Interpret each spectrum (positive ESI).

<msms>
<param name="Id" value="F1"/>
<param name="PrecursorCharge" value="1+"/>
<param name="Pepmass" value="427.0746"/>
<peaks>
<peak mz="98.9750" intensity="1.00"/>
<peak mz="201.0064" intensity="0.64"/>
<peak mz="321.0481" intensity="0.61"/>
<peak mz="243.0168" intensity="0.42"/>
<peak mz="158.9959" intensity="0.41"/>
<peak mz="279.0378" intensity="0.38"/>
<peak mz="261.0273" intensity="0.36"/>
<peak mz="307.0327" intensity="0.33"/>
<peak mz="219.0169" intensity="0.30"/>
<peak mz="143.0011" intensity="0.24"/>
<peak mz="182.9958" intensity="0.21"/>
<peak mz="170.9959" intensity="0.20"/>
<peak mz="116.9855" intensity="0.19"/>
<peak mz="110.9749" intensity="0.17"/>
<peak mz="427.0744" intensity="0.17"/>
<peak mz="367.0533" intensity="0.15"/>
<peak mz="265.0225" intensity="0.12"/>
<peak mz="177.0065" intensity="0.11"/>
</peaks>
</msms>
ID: Precursor loses C2H4O2 to 367.0533, C6H10O5 to 265.0225. No formula scored well. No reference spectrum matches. Eluted at 0.3 min.

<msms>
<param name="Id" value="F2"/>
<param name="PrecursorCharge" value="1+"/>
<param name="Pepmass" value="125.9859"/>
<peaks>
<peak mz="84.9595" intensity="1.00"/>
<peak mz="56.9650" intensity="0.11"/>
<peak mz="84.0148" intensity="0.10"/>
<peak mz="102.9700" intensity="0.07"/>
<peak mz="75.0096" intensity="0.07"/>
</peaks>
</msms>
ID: Probably not a sample metabolite as such: calcium adduct ion, CaC3H4NO2+. Estimated probability 0.65. Eluted at 0.3 min.

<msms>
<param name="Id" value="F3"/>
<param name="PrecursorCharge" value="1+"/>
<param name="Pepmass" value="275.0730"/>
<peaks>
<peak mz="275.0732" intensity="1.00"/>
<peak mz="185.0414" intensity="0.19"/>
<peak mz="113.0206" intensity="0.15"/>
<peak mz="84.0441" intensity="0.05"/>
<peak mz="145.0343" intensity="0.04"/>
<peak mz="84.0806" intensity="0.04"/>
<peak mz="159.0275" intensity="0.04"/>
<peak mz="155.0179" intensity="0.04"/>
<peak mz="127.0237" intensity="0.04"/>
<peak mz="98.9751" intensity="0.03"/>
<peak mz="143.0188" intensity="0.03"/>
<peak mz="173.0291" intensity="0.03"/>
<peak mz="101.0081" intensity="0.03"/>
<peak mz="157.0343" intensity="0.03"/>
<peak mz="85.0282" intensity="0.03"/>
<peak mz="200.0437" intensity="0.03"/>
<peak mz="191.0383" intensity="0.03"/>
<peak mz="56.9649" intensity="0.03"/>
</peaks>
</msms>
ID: Precursor loses C6H10O5 to 113.0206. Small ions: 85.0282 C4H5O2+, 84.0806 C5H10N+, 84.0441 C4H6NO+. No formula scored well. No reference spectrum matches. Eluted at 0.3 min.

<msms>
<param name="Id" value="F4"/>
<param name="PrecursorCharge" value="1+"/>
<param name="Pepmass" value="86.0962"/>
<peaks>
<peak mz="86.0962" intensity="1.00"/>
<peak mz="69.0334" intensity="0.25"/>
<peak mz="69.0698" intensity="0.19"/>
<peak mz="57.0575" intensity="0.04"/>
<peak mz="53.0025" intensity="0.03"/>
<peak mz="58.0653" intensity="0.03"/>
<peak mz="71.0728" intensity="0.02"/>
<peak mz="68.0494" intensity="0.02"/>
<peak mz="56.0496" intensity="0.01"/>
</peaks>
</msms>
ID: Ion C5H12N+, likely [M+H]+ of C5H11N; structure open. Eluted at 0.3 min.

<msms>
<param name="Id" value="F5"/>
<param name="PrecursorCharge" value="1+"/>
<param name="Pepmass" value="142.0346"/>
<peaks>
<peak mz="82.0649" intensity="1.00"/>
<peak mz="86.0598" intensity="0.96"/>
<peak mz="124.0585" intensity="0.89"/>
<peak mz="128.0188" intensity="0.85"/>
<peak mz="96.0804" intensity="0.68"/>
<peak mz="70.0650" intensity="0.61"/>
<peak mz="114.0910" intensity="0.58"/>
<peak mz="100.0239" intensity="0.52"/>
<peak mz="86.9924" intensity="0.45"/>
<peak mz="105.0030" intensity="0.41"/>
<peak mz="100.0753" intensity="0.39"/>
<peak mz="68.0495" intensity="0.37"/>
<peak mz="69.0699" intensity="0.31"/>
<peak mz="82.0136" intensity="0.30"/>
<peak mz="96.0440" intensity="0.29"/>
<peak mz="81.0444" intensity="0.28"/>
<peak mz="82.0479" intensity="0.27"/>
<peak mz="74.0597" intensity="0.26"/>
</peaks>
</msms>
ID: Precursor loses C2H2O to 100.0239, C2H4O2 to 82.0136. No formula scored well. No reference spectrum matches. Eluted at 0.3 min.

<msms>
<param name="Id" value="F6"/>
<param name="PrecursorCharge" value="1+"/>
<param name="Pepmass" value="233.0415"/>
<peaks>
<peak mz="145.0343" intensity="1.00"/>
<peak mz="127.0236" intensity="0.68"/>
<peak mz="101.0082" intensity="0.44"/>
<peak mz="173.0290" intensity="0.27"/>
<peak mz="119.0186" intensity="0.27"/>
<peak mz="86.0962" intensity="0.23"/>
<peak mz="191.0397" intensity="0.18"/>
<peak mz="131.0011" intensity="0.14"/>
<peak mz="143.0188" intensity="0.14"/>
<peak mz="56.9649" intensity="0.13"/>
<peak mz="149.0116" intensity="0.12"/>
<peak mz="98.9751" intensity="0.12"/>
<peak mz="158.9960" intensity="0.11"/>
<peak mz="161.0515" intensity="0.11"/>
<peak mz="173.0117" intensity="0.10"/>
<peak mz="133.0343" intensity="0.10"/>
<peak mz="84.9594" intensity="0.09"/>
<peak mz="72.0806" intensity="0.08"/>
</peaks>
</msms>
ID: Small ions: 72.0806 C4H10N+. No formula scored well. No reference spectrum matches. Eluted at 0.3 min.

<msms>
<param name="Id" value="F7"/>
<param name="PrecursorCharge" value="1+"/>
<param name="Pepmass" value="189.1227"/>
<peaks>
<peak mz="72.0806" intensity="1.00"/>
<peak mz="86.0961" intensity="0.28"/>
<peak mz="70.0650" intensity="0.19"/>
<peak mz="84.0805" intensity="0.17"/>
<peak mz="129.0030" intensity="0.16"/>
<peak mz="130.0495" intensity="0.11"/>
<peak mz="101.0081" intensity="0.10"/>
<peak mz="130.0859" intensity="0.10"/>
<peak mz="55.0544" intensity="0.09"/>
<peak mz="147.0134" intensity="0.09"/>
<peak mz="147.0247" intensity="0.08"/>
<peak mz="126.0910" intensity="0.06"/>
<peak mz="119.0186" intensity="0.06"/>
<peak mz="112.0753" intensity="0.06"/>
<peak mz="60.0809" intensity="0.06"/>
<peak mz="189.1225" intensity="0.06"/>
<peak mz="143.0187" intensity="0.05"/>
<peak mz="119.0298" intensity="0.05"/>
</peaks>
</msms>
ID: Ion C8H17N2O3+, likely [M+H]+ of C8H16N2O3; structure open. Estimated probability 0.86. Eluted at 0.3 min.
Annotated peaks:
189.1225 = precursor
130.0859 = C6H12NO2+ (loss of C2H5NO)
130.0495 = C5H8NO3+ (loss of C3H9N)
126.0910 = C7H12NO+ (loss of CH5NO2)
112.0753 = C6H10NO+ (loss of C2H7NO2)
86.0961 = C5H12N+ (loss of C3H5NO3)
84.0805 = C5H10N+ (loss of C3H7NO3)
72.0806 = C4H10N+ (loss of C4H7NO3)
70.0650 = C4H8N+ (loss of C4H9NO3)
60.0809 = C3H10N+ (loss of C5H7NO3)
55.0544 = C4H7+ (loss of C4H10N2O3)

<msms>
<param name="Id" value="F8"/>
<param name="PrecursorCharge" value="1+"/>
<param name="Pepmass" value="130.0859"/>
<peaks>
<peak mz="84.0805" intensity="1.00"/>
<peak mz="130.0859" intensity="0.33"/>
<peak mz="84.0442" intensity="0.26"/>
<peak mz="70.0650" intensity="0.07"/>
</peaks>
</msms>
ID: Tentatively Pipecolic acid, O=C(O)C1CCCCN1 (C6H11NO2, [M+H]+). Estimated probability 0.70. Eluted at 0.3 min.
Annotated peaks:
130.0859 = precursor
84.0805 = C5H10N+ (loss of CH2O2)
84.0442 = C4H6NO+ (loss of C2H6O)
70.0650 = C4H8N+ (loss of C2H4O2)
Chance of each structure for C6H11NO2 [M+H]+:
Pipecolic acid, O=C(O)C1CCCCN1 0.70
something else 0.30

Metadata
Sample origin: Mus musculus
Acquired on: Q Exactive
Method: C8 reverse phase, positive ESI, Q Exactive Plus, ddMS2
Material: stomach tissue
Dataset: Mice GIMap Stomach Positive
MassIVE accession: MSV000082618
